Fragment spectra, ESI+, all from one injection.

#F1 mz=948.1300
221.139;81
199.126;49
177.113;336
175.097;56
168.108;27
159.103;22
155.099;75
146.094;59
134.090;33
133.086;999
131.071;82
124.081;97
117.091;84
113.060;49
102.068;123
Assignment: Small ions: 133.086 C6H13O3+, 131.071 C6H11O3+, 117.091 C6H13O2+. Commonly read as 133.086 (polyethylene glycol unit), though other structures fit. Retention time: 5.5 min.

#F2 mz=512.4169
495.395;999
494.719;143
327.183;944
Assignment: Ion formula C26H58NO8+; adduct and structure open. This scan alone may not settle the call. Some main peaks are unassigned, so the spectrum may be mixed. Retention time: 7.1 min.

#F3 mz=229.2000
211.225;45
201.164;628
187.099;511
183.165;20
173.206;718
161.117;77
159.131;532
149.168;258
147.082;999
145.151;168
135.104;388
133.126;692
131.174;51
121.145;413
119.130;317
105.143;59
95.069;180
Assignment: Small ions: 119.130 C4H15N4+. Retention time: 28.6 min.

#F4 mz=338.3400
338.343;999 "C22H44NO+ precursor"
321.316;322 "C22H41O+ (NH3 lost)"
303.306;282 "C22H39+ (H2O + NH3 lost)"
198.186;40 "C12H24NO+ (C10H20 lost)"
170.155;40 "C10H20NO+ (C12H24 lost)"
163.149;53 "C12H19+ (C10H25NO lost)"
156.139;44 "C9H18NO+ (C13H26 lost)"
149.133;77 "C11H17+ (C11H27NO lost)"
142.123;55 "C8H16NO+ (C14H28 lost)"
135.117;87 "C10H15+"
128.108;64 "C7H14NO+"
123.117;48 "C9H15+"
121.102;52 "C9H13+"
114.092;76 "C6H12NO+"
111.117;83 "C8H15+"
109.102;61 "C8H13+"
97.101;100 "C7H13+"
95.086;64 "C7H11+"
Assignment: A weak lead: FA 22:1 amide, C22H43NO, [M+H]+. Retention time: 13.9 min.

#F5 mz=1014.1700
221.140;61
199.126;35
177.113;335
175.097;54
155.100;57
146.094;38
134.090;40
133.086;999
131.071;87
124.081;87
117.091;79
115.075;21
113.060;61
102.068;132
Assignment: Small ions: 133.086 C6H13O3+, 131.071 C6H11O3+, 113.060 C6H9O2+. Commonly read as 133.086 (polyethylene glycol unit), though other structures fit. Retention time: 5.3 min.

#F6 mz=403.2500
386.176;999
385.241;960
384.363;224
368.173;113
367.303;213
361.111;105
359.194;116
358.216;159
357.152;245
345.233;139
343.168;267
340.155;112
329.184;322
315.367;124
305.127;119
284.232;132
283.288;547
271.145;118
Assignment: Precursor loses H2O to 385.241. Retention time: 0.2 min.

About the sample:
Acquired on: LTQ Velos ETD
Run type: pooled QC
Method: LC-MS/MS lipidomics, positive mode
Study: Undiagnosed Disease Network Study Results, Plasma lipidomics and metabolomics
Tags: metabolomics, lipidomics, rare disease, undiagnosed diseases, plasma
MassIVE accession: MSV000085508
